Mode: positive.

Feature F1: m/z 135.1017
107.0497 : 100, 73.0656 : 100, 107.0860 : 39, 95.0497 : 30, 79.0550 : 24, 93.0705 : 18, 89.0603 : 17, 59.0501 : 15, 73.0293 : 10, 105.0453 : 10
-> Composition C6H15O3+; not identified further. It comes off at 13.9 min.

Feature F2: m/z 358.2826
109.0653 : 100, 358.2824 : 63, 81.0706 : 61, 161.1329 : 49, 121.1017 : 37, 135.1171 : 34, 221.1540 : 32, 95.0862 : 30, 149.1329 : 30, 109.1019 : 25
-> Small ions: 161.1329 C12H17+, 149.1329 C11H17+, 135.1171 C10H15+, 121.1017 C9H13+, 109.1019 C8H13+, 109.0653 C7H9O+, 95.0862 C7H11+, 81.0706 C6H9+. No formula scored well. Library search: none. It comes off at 14.2 min.

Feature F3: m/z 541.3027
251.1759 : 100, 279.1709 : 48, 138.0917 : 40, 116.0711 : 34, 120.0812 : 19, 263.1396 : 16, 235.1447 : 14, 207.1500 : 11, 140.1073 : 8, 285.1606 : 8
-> Likely formula C29H40N4O6 ([M+H]+, ion C29H41N4O6+). Confidence 0.73. It comes off at 13.8 min.
Peak formulas, by exact mass: m/z 285.1606 C17H21N2O2+; m/z 279.1709 C15H23N2O3+; m/z 263.1396 C14H19N2O3+; m/z 251.1759 C14H23N2O2+; m/z 235.1447 C13H19N2O2+; m/z 207.1500 C12H19N2O+; m/z 140.1073 C8H14NO+; m/z 138.0917 C8H12NO+; m/z 120.0812 C8H10N+; m/z 116.0711 C5H10NO2+

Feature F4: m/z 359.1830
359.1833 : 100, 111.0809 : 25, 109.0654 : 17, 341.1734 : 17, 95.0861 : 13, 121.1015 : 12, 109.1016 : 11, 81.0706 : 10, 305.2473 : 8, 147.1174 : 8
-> Losses from the precursor: H2O to 341.1734. Small ions: 147.1174 C11H15+, 121.1015 C9H13+, 109.1016 C8H13+, 109.0654 C7H9O+, 95.0861 C7H11+, 81.0706 C6H9+. Formula candidates: C16H27N2O7+ 0.22. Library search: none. It comes off at 14.4 min.

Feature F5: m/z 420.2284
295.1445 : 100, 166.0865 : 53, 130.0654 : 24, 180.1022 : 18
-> Best ion formula, uncertain: C25H30N3O3+. Confidence 0.61. It comes off at 13.8 min.
Peak formulas, by exact mass: m/z 295.1445 C18H19N2O2+; m/z 180.1022 C10H14NO2+; m/z 166.0865 C9H12NO2+; m/z 130.0654 C9H8N+

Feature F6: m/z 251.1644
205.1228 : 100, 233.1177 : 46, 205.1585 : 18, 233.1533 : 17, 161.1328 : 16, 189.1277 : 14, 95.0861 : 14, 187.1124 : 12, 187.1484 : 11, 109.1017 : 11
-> Likely formula C15H22O3 ([M+H]+, ion C15H23O3+). Confidence 0.80. It comes off at 14.3 min.
Peak formulas, by exact mass: m/z 233.1533 C15H21O2+ loss of H2O; m/z 205.1585 C14H21O+ loss of CH2O2; m/z 205.1228 C13H17O2+ loss of C2H6O; m/z 189.1277 C13H17O+ loss of C2H6O2; m/z 187.1484 C14H19+ loss of CH2O2 + H2O; m/z 187.1124 C13H15O+ loss of C2H8O2; m/z 161.1328 C12H17+ loss of C3H6O3; m/z 109.1017 C8H13+; m/z 95.0861 C7H11+

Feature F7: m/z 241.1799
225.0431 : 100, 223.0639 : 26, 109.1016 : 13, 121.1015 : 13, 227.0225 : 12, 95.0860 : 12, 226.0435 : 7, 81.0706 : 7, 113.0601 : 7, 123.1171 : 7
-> Likely formula C14H24O3 ([M+H]+, ion C14H25O3+). Some main peaks are unassigned, so the spectrum may be mixed. It comes off at 13.9 min.

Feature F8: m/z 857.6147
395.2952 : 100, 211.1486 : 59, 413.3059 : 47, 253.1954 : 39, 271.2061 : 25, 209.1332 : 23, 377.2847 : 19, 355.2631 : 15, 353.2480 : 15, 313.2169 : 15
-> No formula scored well. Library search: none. It comes off at 13.9 min.

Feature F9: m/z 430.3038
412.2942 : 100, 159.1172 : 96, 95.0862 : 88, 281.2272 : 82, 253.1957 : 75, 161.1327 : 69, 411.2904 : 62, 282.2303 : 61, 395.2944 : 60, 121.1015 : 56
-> Best ion formula, uncertain: C27H41O4+. What was isolated is the M+1 isotope of that ion. Confidence 0.68. It comes off at 13.9 min.

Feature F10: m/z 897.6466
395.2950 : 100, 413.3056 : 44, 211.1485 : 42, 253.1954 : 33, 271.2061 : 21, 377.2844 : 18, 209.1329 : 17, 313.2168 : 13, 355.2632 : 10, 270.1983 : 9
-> Best ion formula, uncertain: C54H89O10+. Confidence 0.78. It comes off at 13.9 min.
Peak formulas, by exact mass: m/z 413.3056 C27H41O3+; m/z 395.2950 C27H39O2+; m/z 377.2844 C27H37O+; m/z 355.2632 C24H35O2+; m/z 313.2168 C21H29O2+; m/z 271.2061 C19H27O+; m/z 253.1954 C19H25+; m/z 211.1485 C16H19+; m/z 209.1329 C16H17+

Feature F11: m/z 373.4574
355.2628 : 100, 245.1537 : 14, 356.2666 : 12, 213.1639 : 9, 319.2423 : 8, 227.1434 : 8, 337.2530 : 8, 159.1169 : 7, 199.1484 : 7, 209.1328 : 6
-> Small ions: 159.1169 C12H15+. No formula scored well. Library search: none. It comes off at 14.1 min.

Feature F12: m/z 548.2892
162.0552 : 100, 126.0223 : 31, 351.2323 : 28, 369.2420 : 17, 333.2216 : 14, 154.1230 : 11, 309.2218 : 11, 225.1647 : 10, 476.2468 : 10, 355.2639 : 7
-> Best ion formula, uncertain: C26H46NO9S+. Confidence 0.57. It comes off at 14.4 min.
Peak formulas, by exact mass: m/z 476.2468 C26H38NO5S+ loss of H8O4; m/z 369.2420 C24H33O3+; m/z 355.2639 C24H35O2+; m/z 351.2323 C24H31O2+; m/z 333.2216 C24H29O+; m/z 225.1647 C17H21+; m/z 162.0552 C9H8NO2+; m/z 154.1230 C9H16NO+; m/z 126.0223 C2H8NO3S+

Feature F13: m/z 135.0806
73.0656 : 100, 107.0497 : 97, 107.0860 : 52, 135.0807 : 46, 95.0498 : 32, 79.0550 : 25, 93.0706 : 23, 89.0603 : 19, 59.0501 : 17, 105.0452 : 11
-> Composition C9H11O+; not identified further. Confidence 1.00. It comes off at 14.3 min.
Peak formulas, by exact mass: m/z 135.0807 C9H11O+ precursor; m/z 107.0860 C8H11+ loss of CO; m/z 107.0497 C7H7O+ loss of C2H4; m/z 95.0498 C6H7O+ loss of C3H4; m/z 93.0706 C7H9+ loss of C2H2O; m/z 79.0550 C6H7+ loss of C3H4O; m/z 59.0501 C3H7O+ loss of C6H4

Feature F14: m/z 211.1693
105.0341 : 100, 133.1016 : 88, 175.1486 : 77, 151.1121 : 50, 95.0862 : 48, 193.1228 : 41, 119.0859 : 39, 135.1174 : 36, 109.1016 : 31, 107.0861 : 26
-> Likely formula C13H22O2 ([M+H]+, ion C13H23O2+). Confidence 0.92. It comes off at 14.3 min.
Peak formulas, by exact mass: m/z 175.1486 C13H19+ loss of 2 H2O; m/z 151.1121 C10H15O+ loss of C3H8O; m/z 135.1174 C10H15+ loss of C3H8O2; m/z 133.1016 C10H13+ loss of C3H10O2; m/z 109.1016 C8H13+; m/z 107.0861 C8H11+; m/z 95.0862 C7H11+

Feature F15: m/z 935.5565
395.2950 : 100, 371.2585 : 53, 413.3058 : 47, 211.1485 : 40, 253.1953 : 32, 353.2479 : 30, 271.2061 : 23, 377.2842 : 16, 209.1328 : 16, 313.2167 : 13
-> No formula scored well. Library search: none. It comes off at 13.9 min.

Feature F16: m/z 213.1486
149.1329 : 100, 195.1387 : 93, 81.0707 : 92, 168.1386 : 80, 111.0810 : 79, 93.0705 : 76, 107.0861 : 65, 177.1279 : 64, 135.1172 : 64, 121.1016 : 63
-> Losses from the precursor: H2O to 195.1387, 2 H2O to 177.1279, CH2O2 + H2O to 149.1329. Small ions: 149.1329 C11H17+, 135.1172 C10H15+, 121.1016 C9H13+, 111.0810 C7H11O+, 107.0861 C8H11+, 93.0705 C7H9+, 81.0707 C6H9+. No formula scored well. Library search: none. It comes off at 13.5 min.

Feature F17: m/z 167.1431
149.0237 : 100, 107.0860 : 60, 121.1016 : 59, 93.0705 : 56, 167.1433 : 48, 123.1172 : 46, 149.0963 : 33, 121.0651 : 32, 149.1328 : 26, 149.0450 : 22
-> Composition C11H19O+; not identified further. Confidence 1.00. It comes off at 13.8 min.
Peak formulas, by exact mass: m/z 167.1433 C11H19O+ precursor; m/z 149.1328 C11H17+ loss of H2O; m/z 123.1172 C9H15+ loss of C2H4O; m/z 121.1016 C9H13+ loss of C2H6O; m/z 107.0860 C8H11+ loss of C3H8O; m/z 93.0705 C7H9+ loss of C4H10O

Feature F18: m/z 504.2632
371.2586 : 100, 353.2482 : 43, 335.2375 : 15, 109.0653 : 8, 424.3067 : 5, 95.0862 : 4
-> Best ion formula, uncertain: C24H42NO8S+. It comes off at 13.4 min.

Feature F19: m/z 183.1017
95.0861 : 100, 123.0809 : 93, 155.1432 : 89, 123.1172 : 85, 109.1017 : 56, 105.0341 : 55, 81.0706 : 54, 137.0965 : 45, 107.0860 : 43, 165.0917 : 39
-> Likely formula C10H14O3 ([M+H]+, ion C10H15O3+). Confidence 0.79. It comes off at 14.4 min.
Peak formulas, by exact mass: m/z 165.0917 C10H13O2+ loss of H2O; m/z 137.0965 C9H13O+ loss of CH2O2; m/z 123.0809 C8H11O+ loss of C2H4O2; m/z 109.1017 C8H13+ loss of C2H2O3; m/z 107.0860 C8H11+ loss of C2H4O3; m/z 105.0341 C7H5O+ loss of C3H10O2; m/z 95.0861 C7H11+ loss of C3H4O3; m/z 81.0706 C6H9+

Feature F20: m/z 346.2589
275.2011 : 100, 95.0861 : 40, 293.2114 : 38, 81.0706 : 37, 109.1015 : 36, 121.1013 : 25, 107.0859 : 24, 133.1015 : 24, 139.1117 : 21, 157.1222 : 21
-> A weak lead: FA 18:2;O3, C18H32O5, [M+NH4]+. Confidence 0.67. It comes off at 13.6 min.
Peak formulas, by exact mass: m/z 293.2114 C18H29O3+ loss of 2 H2O + NH3; m/z 275.2011 C18H27O2+ loss of H9NO3; m/z 157.1222 C9H17O2+; m/z 139.1117 C9H15O+; m/z 133.1015 C10H13+; m/z 121.1013 C9H13+; m/z 109.1015 C8H13+; m/z 107.0859 C8H11+; m/z 95.0861 C7H11+; m/z 81.0706 C6H9+

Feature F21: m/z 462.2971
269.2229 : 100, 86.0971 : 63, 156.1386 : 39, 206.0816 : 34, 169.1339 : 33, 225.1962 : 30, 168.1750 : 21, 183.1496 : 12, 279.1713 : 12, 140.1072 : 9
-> Likely formula C25H39N3O5 ([M+H]+, ion C25H40N3O5+). Confidence 0.75. It comes off at 13.8 min.
Peak formulas, by exact mass: m/z 279.1713 C15H23N2O3+; m/z 269.2229 C15H29N2O2+; m/z 225.1962 C13H25N2O+; m/z 206.0816 C11H12NO3+; m/z 183.1496 C10H19N2O+; m/z 169.1339 C9H17N2O+; m/z 168.1750 C11H22N+; m/z 156.1386 C9H18NO+; m/z 140.1072 C8H14NO+; m/z 86.0971 C5H12N+

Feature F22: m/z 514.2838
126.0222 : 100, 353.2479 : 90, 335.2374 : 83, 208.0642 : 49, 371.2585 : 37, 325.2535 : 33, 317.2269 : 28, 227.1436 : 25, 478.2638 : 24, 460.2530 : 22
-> Likely formula C26H43NO7S ([M+H]+, ion C26H44NO7S+). Likely class: Steroids and steroid derivatives. Confidence 0.77. It comes off at 14.4 min.
Peak formulas, by exact mass: m/z 478.2638 C26H40NO5S+ loss of 2 H2O; m/z 460.2530 C26H38NO4S+ loss of 3 H2O; m/z 371.2585 C24H35O3+; m/z 353.2479 C24H33O2+; m/z 335.2374 C24H31O+; m/z 325.2535 C23H33O+; m/z 317.2269 C24H29+; m/z 227.1436 C16H19O+; m/z 208.0642 C7H14NO4S+; m/z 126.0222 C2H8NO3S+
Ranked candidates for C26H43NO7S [M+H]+: 7-oxo-taurodeoxycholate, CC(CCC(=O)NCCS(=O)(=O)O)C1CCC2C3C(=O)CC4CC(O)CCC4(C)C3CC(O)C12C (11%); CC(CCC(=O)NCCS(=O)(=O)O)C1CCC2C3C(=O)C(O)C4CC(O)CCC4(C)C3CCC12C (in silico) (6%); something else (83%)

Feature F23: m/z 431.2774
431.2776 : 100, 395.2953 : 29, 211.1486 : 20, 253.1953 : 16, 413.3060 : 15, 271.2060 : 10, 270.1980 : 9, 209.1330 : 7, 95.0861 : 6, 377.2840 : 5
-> Best ion formula, uncertain: C24H40NaO5+. Another ion of the same compound would help confirm this. Confidence 0.65. It comes off at 14.0 min.
Peak formulas, by exact mass: m/z 431.2776 C24H40NaO5+ precursor; m/z 271.2060 C19H27O+; m/z 270.1980 C17H27NaO+•; m/z 211.1486 C16H19+; m/z 209.1330 C16H17+; m/z 95.0861 C7H11+

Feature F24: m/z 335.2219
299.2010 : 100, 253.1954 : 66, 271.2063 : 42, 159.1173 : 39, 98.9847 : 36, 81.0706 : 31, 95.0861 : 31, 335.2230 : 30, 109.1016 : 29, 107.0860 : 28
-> Best ion formula, uncertain: C18H32NaO4+. Another ion of the same compound would help confirm this. Confidence 0.79. It comes off at 14.3 min.
Peak formulas, by exact mass: m/z 335.2230 C18H32NaO4+ precursor; m/z 159.1173 C12H15+; m/z 109.1016 C8H13+; m/z 107.0860 C8H11+; m/z 95.0861 C7H11+; m/z 81.0706 C6H9+

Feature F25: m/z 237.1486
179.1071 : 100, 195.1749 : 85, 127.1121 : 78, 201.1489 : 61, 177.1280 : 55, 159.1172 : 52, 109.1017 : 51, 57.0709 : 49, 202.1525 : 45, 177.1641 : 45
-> Likely formula C14H20O3 ([M+H]+, ion C14H21O3+). Confidence 0.82. It comes off at 13.5 min.
Peak formulas, by exact mass: m/z 179.1071 C11H15O2+ loss of C3H6O; m/z 177.1280 C12H17O+ loss of C2H4O2; m/z 159.1172 C12H15+ loss of C2H6O3; m/z 127.1121 C8H15O+; m/z 109.1017 C8H13+; m/z 57.0709 C4H9+

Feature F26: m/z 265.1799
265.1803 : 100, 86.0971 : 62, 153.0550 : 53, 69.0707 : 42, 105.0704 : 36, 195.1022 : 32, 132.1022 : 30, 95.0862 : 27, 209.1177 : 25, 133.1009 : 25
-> Losses from the precursor: C4H8 to 209.1177. Small ions: 133.1009 C10H13+, 105.0704 C8H9+, 95.0862 C7H11+, 86.0971 C5H12N+, 69.0707 C5H9+. Often a marker: 86.0971 (leucine or isoleucine immonium); isomers are possible. No formula scored well. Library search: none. It comes off at 13.5 min.

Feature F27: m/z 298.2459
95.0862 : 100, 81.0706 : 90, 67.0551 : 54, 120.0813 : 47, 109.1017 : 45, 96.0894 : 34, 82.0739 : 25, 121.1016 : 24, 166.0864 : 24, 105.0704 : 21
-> Small ions: 95.0862 C7H11+, 81.0706 C6H9+, 67.0551 C5H7+. No formula scored well. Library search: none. It comes off at 13.8 min.

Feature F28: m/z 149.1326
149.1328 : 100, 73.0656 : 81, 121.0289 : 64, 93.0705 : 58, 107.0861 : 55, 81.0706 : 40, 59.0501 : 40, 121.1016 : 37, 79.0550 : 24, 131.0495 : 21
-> Composition C11H17+; not identified further. Confidence 1.00. It comes off at 13.7 min.
Peak formulas, by exact mass: m/z 149.1328 C11H17+ precursor; m/z 121.1016 C9H13+ loss of C2H4; m/z 107.0861 C8H11+ loss of C3H6; m/z 93.0705 C7H9+ loss of C4H8; m/z 81.0706 C6H9+ loss of C5H8; m/z 79.0550 C6H7+ loss of C5H10
Ranked candidates for C11H18O [M+H-H2O]+: Nopol, CC1(C)C2CC=C(CCO)C1C2 (6%); 3-[(1S)-4-methylcyclohex-3-en-1-yl]but-2-en-1-ol, CC1=CCC(C(C)=CCO)CC1 (5%); something else (89%)

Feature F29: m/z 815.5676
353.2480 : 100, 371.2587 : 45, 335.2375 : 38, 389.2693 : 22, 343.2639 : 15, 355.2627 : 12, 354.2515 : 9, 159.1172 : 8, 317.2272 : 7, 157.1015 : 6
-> Small ions: 159.1172 C12H15+, 157.1015 C12H13+. No formula scored well. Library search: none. It comes off at 13.8 min.

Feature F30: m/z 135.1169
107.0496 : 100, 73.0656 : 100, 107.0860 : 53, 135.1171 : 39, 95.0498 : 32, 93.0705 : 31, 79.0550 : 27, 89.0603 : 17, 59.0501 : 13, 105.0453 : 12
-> Composition C10H15+; not identified further. Some main peaks are unassigned, so the spectrum may be mixed. It comes off at 13.9 min.

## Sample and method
Source: Mus musculus
MS platform: Q-Exactive
Study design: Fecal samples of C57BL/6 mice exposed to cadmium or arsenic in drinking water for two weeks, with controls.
Material: feces
Time: 2 weeks exposure
Medium: drinking water
Method: nanoLC Q-Exactive positive DDA
Strain: C57BL/6
Project: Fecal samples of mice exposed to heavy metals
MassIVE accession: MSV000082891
